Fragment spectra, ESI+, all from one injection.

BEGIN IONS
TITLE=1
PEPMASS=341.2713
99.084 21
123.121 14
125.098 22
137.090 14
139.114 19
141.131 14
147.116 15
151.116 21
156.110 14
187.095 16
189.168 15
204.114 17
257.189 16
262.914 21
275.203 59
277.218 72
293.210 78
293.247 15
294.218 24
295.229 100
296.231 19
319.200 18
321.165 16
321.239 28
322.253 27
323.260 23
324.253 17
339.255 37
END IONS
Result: Tentative composition C20H37O4+. This scan alone may not settle the call. It comes off at 7.1 min.

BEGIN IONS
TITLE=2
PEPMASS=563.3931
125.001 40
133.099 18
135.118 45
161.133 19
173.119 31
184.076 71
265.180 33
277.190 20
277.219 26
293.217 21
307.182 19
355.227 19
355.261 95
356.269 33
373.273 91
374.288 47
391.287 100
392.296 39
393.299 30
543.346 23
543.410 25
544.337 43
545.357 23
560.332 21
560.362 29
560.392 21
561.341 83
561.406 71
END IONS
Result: Low-mass fragments fit 135.118 C10H15+. No formula scored well. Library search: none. It comes off at 7.3 min.

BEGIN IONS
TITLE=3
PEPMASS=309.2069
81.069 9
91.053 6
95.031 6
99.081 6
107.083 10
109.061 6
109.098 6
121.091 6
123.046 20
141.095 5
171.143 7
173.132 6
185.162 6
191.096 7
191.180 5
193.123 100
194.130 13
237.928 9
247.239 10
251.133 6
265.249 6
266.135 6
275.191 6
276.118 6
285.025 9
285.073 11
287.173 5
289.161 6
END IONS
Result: Tentative composition C18H29O4+. It comes off at 7.3 min.
Peaks:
- 81.069 = C6H9+
- 91.053 = C7H7+
- 99.081 = C6H11O+
- 123.046 = C7H7O2+
- 173.132 = C13H17+
- 191.180 = C14H23+
- 193.123 = C12H17O2+

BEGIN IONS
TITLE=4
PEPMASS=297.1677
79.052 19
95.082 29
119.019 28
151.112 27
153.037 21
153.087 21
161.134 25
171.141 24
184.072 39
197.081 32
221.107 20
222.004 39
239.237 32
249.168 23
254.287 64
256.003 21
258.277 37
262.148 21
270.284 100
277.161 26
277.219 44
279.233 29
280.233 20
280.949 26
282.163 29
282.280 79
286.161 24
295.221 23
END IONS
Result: Precursor loses HF to 277.161, C6H10O4 to 151.112. No formula scored well. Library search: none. It comes off at 7.6 min.

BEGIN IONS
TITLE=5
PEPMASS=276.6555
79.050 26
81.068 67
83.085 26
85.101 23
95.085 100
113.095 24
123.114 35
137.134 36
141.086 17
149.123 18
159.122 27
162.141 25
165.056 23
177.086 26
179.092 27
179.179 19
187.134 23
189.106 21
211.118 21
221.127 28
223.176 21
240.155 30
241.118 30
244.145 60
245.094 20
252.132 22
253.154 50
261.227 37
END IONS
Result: No formula scored well. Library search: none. It comes off at 7.6 min.

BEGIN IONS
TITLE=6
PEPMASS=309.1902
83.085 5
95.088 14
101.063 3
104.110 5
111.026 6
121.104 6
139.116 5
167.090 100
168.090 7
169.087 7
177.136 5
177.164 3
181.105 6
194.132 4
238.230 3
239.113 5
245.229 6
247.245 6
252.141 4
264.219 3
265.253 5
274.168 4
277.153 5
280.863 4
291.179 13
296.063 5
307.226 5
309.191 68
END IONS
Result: Precursor loses H2O to 291.179. Candidate ion formulas, none certain: C14H29O7+ (score 0.72, explains 36%). The first would be C14H28O7 as [M+H]+. If C14H29O7+: fragments: 291.179 C14H27O6+, 239.113 C9H19O7+, 169.087 C9H13O3+, 167.090 C6H15O5+, 83.085 C6H11+. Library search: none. It comes off at 7.6 min.

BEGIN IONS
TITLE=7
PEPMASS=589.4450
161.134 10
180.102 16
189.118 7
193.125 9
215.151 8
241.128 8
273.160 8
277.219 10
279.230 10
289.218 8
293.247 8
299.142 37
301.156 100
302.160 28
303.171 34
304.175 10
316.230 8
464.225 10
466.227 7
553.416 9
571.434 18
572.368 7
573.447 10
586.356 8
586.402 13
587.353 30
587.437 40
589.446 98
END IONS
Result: A weak lead: FA 18:3;O, C18H30O3, [2M+H]+. Another ion of the same compound would help confirm this. It comes off at 8.0 min.
Peaks:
- 279.230 = C18H31O2+
- 289.218 = C19H29O2+
- 293.247 = C19H33O2+
- 301.156 = C22H21O+
- 303.171 = C22H23O+
- 571.434 = C36H59O5+
- 589.446 = precursor

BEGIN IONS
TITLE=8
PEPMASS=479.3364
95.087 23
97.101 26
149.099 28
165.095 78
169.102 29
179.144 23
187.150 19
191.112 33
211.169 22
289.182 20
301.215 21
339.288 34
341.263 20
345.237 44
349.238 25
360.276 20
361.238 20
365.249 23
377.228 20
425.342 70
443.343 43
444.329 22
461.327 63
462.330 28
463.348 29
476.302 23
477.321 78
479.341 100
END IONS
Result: Precursor loses H2O to 461.327. Low-mass fragments fit 169.102 C13H13+, 97.101 C7H13+. No formula scored well. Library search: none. It comes off at 8.0 min.

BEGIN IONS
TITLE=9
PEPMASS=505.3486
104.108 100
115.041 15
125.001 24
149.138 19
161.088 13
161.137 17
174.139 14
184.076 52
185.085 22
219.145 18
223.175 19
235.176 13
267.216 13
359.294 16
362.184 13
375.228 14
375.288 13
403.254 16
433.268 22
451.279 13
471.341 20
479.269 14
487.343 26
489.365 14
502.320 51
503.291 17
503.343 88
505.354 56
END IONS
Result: Precursor loses C6H10O4 to 359.294. Low-mass fragments fit 149.138 C5H17N4O+, 104.108 C5H14NO+. Often a marker: 104.108 (choline); isomers are possible. No formula scored well. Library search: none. It comes off at 8.1 min.

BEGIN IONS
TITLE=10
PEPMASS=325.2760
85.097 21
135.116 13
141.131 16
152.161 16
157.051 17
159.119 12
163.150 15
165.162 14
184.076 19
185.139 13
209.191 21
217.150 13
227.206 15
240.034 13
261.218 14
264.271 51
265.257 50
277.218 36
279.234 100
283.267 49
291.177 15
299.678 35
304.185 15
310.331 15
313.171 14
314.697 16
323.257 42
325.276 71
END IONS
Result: The ion is C20H37O3+. This scan alone may not settle the call. Much of the strong signal is not assigned to this ion. It comes off at 8.5 min.

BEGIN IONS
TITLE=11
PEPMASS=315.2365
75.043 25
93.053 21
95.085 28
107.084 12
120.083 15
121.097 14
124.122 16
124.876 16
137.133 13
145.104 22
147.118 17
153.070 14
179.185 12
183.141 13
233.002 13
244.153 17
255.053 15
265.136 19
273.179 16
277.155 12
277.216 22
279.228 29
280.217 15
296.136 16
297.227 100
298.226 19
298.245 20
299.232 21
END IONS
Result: Precursor loses H2O to 297.227. Low-mass fragments fit 137.133 C10H17+, 93.053 C3H9O3+, 75.043 C3H7O2+. Candidate ion formulas, none certain: C15H31N4O3+ (score 0.34, explains 35%); C18H35O2S+ (score 0.09, explains 31%). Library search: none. It comes off at 8.5 min.

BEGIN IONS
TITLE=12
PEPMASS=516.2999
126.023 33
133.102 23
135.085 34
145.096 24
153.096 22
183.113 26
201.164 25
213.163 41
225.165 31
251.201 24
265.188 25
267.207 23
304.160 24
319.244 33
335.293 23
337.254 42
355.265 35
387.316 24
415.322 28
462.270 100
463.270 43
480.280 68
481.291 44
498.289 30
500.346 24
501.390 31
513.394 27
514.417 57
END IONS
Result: Tentative composition C26H46NO7S+. It comes off at 8.6 min.
Peaks:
- 126.023 = C2H8NO3S+
- 133.102 = C10H13+
- 135.085 = C6H15OS+
- 201.164 = C15H21+
- 213.163 = C16H21+
- 251.201 = C16H27O2+
- 304.160 = C14H26NO4S+
- 335.293 = C22H39O2+
- 462.270 = C26H40NO4S+
- 463.270 = C23H43O7S+
- 480.280 = C26H42NO5S+
- 498.289 = C26H44NO6S+

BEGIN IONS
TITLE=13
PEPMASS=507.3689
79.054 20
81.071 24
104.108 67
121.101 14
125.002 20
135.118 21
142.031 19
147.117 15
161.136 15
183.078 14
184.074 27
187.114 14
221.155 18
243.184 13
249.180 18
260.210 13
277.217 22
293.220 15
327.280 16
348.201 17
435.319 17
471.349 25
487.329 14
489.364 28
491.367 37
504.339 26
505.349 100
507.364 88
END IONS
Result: Tentative composition C30H51O6+. It comes off at 8.8 min.

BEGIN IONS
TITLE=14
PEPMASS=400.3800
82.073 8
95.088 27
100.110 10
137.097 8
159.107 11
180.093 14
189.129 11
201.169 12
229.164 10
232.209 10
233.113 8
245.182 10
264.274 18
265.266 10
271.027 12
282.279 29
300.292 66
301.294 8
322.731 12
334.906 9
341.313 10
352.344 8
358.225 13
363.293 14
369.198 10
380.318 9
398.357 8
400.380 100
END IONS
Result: Tentative composition C24H50NO3+. This scan alone may not settle the call. It comes off at 8.9 min.

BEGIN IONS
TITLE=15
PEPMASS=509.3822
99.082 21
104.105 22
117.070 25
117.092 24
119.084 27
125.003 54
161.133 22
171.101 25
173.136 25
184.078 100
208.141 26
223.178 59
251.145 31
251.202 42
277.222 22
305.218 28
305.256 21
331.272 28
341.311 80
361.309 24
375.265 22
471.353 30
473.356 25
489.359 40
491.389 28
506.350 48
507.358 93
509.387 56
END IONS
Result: Low-mass fragments fit 161.133 C12H17+, 117.070 C9H9+, 99.082 C6H11O+. No formula scored well. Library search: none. It comes off at 8.9 min.

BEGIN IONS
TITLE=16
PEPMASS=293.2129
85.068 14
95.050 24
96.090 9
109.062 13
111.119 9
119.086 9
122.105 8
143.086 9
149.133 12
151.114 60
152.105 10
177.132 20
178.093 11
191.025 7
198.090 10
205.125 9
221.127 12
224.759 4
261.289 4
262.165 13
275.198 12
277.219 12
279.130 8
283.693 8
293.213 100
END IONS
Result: Low-mass fragments fit 149.133 C11H17+, 119.086 C9H11+. No formula scored well. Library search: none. It comes off at 8.9 min.

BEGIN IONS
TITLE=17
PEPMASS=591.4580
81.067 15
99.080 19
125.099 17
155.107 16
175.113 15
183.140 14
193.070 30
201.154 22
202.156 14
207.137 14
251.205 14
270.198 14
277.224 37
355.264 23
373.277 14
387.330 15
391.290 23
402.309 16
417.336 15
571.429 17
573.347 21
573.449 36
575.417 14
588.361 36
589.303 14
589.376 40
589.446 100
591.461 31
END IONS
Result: Tentative composition C36H63O6+. This scan alone may not settle the call. It comes off at 9.0 min.

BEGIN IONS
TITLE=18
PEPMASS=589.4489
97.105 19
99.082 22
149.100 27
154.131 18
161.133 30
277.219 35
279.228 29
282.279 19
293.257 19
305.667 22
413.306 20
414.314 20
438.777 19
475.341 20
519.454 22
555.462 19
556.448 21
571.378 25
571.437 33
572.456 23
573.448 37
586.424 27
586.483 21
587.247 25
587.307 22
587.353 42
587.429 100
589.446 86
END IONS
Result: Precursor loses H2O to 571.437, H2S to 555.462. Low-mass fragments fit 161.133 C12H17+. No formula scored well. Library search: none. It comes off at 9.2 min.

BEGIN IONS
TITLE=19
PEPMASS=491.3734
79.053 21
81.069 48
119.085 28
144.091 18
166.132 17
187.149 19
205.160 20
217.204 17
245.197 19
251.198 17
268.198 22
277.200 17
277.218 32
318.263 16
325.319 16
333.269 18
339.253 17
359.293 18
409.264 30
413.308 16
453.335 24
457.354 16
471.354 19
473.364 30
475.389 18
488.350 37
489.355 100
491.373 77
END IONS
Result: Tentative composition C30H51O5+. It comes off at 9.3 min.

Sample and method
Sample origin: Mus musculus
MS platform: maXis
Study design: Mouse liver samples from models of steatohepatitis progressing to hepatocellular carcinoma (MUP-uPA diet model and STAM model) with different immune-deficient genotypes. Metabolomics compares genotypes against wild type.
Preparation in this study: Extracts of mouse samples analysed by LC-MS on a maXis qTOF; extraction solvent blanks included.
Genotype: Cd8a knockout
Model: MUP-uPA
Study: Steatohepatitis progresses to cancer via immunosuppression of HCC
